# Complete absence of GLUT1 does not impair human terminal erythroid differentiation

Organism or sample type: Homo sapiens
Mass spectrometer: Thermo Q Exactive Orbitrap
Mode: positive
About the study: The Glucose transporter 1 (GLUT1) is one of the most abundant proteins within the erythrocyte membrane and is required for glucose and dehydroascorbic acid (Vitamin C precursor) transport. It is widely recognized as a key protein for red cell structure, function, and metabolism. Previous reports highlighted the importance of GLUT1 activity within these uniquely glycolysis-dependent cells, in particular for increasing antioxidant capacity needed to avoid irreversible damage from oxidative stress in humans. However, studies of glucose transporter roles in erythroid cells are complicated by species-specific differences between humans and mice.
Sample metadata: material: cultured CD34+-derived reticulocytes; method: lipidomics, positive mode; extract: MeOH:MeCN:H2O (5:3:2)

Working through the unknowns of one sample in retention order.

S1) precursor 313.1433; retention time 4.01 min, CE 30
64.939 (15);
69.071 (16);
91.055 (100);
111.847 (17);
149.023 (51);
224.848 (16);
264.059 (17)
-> [M+H]+ of C19H20O4; a weak lead is Benzyl butyl phthalate, CCCCOC(=O)c1ccccc1C(=O)OCc1ccccc1 or something close to it. The spectrum may be mixed.
Assigned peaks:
- 69.071 C5H9+
- 91.055 C7H7+
- 149.023 C8H5O3+
Ranked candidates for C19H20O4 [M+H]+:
- Benzyl butyl phthalate, CCCCOC(=O)c1ccccc1C(=O)OCc1ccccc1 61%
- none of these 39%

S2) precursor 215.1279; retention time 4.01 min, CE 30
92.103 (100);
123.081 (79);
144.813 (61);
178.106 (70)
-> Ion formula probably C11H19O4+. A better scan would help confirm this. Much of the strong signal is not assigned to this ion. The spectrum may be mixed.

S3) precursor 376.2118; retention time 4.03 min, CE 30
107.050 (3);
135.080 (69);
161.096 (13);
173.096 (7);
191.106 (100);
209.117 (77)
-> Likely Bisphenol A (2,3-dihydroxypropyl) glycidyl ether, CC(C)(c1ccc(OCC(O)CO)cc1)c1ccc(OCC2CO2)cc1 (C21H26O5, [M+NH4]+). Class: Benzene and substituted derivatives.
Assigned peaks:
- 135.080 C9H11O+
- 161.096 C11H13O+
- 191.106 C12H15O2+ from *C(C)(C)c1ccc(OCC2CO2)cc1
- 209.117 C12H17O3+ from *C(C)(C)c1ccc(OCC(O)CO)cc1
Ranked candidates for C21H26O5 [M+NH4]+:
- Bisphenol A (2,3-dihydroxypropyl) glycidyl ether, CC(C)(c1ccc(OCC(O)CO)cc1)c1ccc(OCC2CO2)cc1 88%
- none of these 12%

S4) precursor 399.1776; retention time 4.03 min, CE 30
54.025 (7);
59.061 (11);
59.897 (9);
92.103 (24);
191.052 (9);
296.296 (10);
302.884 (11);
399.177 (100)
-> The ion is C21H28NaO6+. Another ion of the same compound would help confirm this.

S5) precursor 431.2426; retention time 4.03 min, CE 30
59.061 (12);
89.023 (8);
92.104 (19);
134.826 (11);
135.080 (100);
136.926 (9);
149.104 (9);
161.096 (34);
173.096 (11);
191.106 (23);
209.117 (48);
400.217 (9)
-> Likely formula C25H34O6 ([M+H]+, ion C25H35O6+).
Assigned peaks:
- 89.023 C3H5O3+
- 135.080 C9H11O+
- 161.096 C11H13O+
- 173.096 C12H13O+
- 191.106 C12H15O2+
- 209.117 C12H17O3+

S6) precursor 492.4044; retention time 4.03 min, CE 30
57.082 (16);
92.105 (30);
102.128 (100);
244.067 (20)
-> Ion formula probably C30H54NO4+. A better scan would help confirm this.
Assigned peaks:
- 102.128 C6H16N+

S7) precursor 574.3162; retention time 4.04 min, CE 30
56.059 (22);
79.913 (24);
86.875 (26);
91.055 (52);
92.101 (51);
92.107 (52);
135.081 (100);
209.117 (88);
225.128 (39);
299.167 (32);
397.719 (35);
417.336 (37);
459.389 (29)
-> Ion formula probably C35H44NO6+. Class: Benzene and substituted derivatives. A better scan would help confirm this.
Assigned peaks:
- 91.055 C7H7+
- 135.081 C9H11O+
- 209.117 C12H17O3+
- 225.128 C16H17O+
- 299.167 C22H21N+•

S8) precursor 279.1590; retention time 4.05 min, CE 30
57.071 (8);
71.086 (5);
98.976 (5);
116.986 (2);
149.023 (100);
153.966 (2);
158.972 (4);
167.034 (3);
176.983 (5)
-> [M+H]+ of C16H22O4; best candidate, uncertain: MEHP, CCCCC(CC)COC(=O)c1ccccc1C(=O)O.
Assigned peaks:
- 57.071 C4H9+
- 71.086 C5H11+
- 149.023 C8H5O3+
Ranked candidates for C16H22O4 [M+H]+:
- MEHP, CCCCC(CC)COC(=O)c1ccccc1C(=O)O 55%
- Dibutyl phthalate, CCCCOC(=O)c1ccccc1C(=O)OCCCC 8%
- Octyl hydrogen phthalate, CCCCCCCCOC(=O)c1ccccc1C(=O)O 6%
- Diisobutyl phthalate, CC(C)COC(=O)c1ccccc1C(=O)OCC(C)C 4%
- none of these 27%

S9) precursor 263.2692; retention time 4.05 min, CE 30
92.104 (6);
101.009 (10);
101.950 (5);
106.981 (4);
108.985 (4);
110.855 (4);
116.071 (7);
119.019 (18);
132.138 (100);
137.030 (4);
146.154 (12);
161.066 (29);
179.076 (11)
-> Ion formula probably C14H35N2O2+.
Assigned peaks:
- 132.138 C7H18NO+
- 146.154 C8H20NO+

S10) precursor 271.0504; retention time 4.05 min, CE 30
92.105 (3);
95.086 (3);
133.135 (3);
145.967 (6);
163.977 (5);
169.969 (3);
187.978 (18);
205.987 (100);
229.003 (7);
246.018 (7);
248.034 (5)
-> Reads as inorganic or metal-containing ion.

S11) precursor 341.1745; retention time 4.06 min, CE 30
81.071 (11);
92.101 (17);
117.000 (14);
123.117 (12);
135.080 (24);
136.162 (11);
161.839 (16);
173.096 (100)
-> [M+H]+ of C21H24O4; best candidate, uncertain: Bisphenol A diglycidyl ether, CC(C)(c1ccc(OCC2CO2)cc1)c1ccc(OCC2CO2)cc1. The spectrum may be mixed.
Assigned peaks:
- 81.071 C6H9+
- 123.117 C9H15+
- 135.080 C9H11O+
- 173.096 C12H13O+
Ranked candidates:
- Bisphenol A diglycidyl ether, CC(C)(c1ccc(OCC2CO2)cc1)c1ccc(OCC2CO2)cc1 as [M+H]+ 65%
- C#CCOc1ccc(C(C)(C)c2ccc(OCC(O)CO)cc2)cc1 as [M+H]+ 5%
- Bisphenol A (2,3-dihydroxypropyl) glycidyl ether, CC(C)(c1ccc(OCC(O)CO)cc1)c1ccc(OCC2CO2)cc1 as [M+H-H2O]+ 4%
- none of these 26%

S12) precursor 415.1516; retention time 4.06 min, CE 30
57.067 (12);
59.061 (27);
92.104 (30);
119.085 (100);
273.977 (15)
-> Likely Bisphenol A bis(2,3-dihydroxypropyl) ether, CC(C)(c1ccc(OCC(O)CO)cc1)c1ccc(OCC(O)CO)cc1 (C21H28O6, [M+K]+). Class: Benzene and substituted derivatives. Another ion of the same compound would help confirm this.
Assigned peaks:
- 119.085 C9H11+

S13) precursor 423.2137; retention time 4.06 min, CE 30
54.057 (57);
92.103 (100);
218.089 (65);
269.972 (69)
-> The ion is C24H32NaO5+. Another ion of the same compound would help confirm this. Much of the strong signal is not assigned to this ion. The spectrum may be mixed.

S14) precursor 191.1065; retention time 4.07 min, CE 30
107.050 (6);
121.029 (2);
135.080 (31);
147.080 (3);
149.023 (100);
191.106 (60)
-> The ion is C12H15O2+. Another ion of the same compound would help confirm this. Much of the strong signal is not assigned to this ion.

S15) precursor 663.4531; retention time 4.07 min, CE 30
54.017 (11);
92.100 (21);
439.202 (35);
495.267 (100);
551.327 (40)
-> [M+H]+ of C42H63O4P; best candidate, uncertain: Tris(2,4-di-tert-butylphenyl)phosphate, CC(C)(C)c1ccc(OP(=O)(Oc2ccc(C(C)(C)C)cc2C(C)(C)C)Oc2ccc(C(C)(C)C)cc2C(C)(C)C)c(C(C)(C)C)c1.

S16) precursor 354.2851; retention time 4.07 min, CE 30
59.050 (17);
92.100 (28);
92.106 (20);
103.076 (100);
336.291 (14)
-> Ion formula probably C17H40NO6+.
Assigned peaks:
- 59.050 C3H7O+
- 103.076 C5H11O2+
Ranked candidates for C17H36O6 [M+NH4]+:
- CCCCCCOCCOCCOCCOCCOCCOC 13%
- 1,7-bis[2-(2-methoxyethoxy)ethoxy]heptane, COCCOCCOCCCCCCCOCCOCCOC 3%
- none of these 84%

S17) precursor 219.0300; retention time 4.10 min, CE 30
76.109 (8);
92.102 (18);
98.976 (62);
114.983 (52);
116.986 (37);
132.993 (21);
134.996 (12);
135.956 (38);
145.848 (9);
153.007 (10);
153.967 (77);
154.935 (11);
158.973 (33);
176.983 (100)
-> Reads as inorganic or metal-containing ion. The spectrum may be mixed.

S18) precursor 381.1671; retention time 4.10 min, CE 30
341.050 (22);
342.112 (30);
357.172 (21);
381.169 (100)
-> The ion is C21H26NaO5+. Another ion of the same compound would help confirm this.

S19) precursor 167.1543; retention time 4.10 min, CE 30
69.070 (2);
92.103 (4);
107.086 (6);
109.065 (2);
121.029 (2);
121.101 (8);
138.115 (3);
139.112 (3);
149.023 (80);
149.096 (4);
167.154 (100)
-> Ion formula probably C10H19N2+. The call may need more than this one scan. The spectrum may be mixed.

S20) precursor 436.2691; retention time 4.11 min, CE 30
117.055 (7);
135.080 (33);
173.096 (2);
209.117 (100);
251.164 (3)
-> Likely CC(C)OCC(O)COc1ccc(C(C)(C)c2ccc(OCC(O)CO)cc2)cc1 (C24H34O6, [M+NH4]+).
Assigned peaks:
- 117.055 C5H9O3+
- 135.080 C9H11O+
- 209.117 C12H17O3+
Ranked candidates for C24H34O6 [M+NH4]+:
- CC(C)OCC(O)COc1ccc(C(C)(C)c2ccc(OCC(O)CO)cc2)cc1 78%
- none of these 22%

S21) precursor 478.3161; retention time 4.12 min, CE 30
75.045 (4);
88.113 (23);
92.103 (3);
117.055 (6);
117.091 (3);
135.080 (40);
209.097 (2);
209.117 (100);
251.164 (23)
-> Ion formula probably C27H44NO6+.
Assigned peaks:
- 117.055 C5H9O3+
- 135.080 C9H11O+
- 209.117 C12H17O3+

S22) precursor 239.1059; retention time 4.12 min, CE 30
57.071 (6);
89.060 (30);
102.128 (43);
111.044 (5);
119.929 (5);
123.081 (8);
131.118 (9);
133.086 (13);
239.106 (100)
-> Ion formula probably C8H19N2O4S+. The call may need more than this one scan. The spectrum may be mixed.
Assigned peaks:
- 57.071 C4H9+
- 89.060 C4H9O2+
- 102.128 C6H16N+
- 111.044 C6H7O2+
- 123.081 C8H11O+
- 131.118 C6H15N2O+
- 133.086 C6H13O3+
- 239.106 precursor
Ranked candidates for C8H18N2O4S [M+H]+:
- 4-(2-Hydroxyethyl)-1-piperazineethanesulfonic acid, O=S(=O)(O)CCN1CCN(CCO)CC1 35%
- none of these 65%

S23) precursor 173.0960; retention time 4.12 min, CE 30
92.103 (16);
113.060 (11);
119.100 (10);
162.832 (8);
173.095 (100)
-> Ion formula probably C12H13O+. A better scan would help confirm this. The spectrum may be mixed.

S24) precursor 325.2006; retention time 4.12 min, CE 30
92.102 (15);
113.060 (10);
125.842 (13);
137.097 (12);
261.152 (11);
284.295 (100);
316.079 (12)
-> No annotation. The spectrum may be mixed.

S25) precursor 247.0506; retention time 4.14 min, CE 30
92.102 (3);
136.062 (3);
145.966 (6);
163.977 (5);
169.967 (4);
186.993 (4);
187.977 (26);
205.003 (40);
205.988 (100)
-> Reads as inorganic or metal-containing ion.

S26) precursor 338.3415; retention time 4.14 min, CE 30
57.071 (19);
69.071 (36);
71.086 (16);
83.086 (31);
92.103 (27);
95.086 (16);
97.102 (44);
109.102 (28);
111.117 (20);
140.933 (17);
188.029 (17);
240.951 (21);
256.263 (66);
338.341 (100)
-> The ion is C22H44NO+.
Assigned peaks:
- 57.071 C4H9+
- 69.071 C5H9+
- 71.086 C5H11+
- 83.086 C6H11+
- 95.086 C7H11+
- 97.102 C7H13+
- 109.102 C8H13+
- 111.117 C8H15+
- 338.341 precursor

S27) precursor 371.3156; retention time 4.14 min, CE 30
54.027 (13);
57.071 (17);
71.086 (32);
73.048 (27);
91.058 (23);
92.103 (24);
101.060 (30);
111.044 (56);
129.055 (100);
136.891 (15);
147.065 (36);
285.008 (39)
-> Likely Di(2-ethylhexyl) adipate, CCCCC(CC)COC(=O)CCCCC(=O)OCC(CC)CCCC (C22H42O4, [M+H]+). The spectrum may be mixed.
Assigned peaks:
- 57.071 C4H9+ from *CCCC
- 71.086 C5H11+
- 101.060 C5H9O2+
- 111.044 C6H7O2+
- 129.055 C6H9O3+
- 147.065 C6H11O4+
Ranked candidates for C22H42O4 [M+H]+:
- Di(2-ethylhexyl) adipate, CCCCC(CC)COC(=O)CCCCC(=O)OCC(CC)CCCC 85%
- none of these 15%

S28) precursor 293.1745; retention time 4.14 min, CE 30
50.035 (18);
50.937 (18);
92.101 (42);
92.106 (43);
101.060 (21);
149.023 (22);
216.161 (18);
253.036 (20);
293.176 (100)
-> Ion formula probably C17H25O4+. A better scan would help confirm this. Much of the strong signal is not assigned to this ion.

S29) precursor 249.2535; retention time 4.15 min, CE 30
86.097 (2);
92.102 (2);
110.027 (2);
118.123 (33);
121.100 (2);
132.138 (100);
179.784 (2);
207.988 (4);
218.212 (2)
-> No annotation.
